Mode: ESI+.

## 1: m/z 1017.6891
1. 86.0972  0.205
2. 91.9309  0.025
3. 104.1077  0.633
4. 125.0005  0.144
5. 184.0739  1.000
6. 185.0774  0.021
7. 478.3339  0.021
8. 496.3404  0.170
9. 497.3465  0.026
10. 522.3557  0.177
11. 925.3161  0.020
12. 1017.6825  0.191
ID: Low-mass fragments fit 104.1077 C5H14NO+, 86.0972 C5H12N+. Elutes at 4.1 min.

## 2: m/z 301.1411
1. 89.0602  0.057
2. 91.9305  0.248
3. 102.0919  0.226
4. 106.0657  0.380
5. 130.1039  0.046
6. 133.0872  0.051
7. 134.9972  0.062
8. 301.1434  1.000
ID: Best ion formula, uncertain: C18H21O4+. Possibly formed in the source. Elutes at 4.2 min.

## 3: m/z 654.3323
1. 57.0708  0.152 C4H9+
2. 83.0499  0.199 C5H7O+
3. 91.0550  0.040 C7H7+
4. 147.1171  0.177 C11H15+
5. 239.0474  0.070
6. 337.0240  0.459
7. 393.0875  0.207 C15H23O8P2+
8. 469.1190  0.086 C21H27O8P2+
9. 525.1815  0.353 C25H35O8P2+
10. 526.1852  0.077
11. 581.2439  0.609 C29H43O8P2+ loss of C4H11N
12. 582.2469  0.144
13. 637.3065  1.000 C33H51O8P2+ loss of NH3
14. 638.3110  0.264
ID: Likely formula C33H50O8P2 ([M+NH4]+, ion C33H54NO8P2+). Confidence 0.70. Elutes at 4.2 min.
Ranked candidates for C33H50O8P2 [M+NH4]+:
- CC(C)(C)c1ccc(OP2(=O)OCC3(CO2)COP(=O)(Oc2ccc(C(C)(C)C)cc2C(C)(C)C)OC3)c(C(C)(C)C)c1 0.51
- other 0.49

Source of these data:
Sample origin: Homo sapiens
Mass spectrometer: Q-Exactive
Study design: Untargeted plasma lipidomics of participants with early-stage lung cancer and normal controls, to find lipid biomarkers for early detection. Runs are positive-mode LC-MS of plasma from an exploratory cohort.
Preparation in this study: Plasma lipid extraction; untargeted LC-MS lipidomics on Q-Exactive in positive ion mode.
Method: positive mode LC-MS, Q-Exactive
Clinical group: early-stage lung cancer
Material: plasma
Study: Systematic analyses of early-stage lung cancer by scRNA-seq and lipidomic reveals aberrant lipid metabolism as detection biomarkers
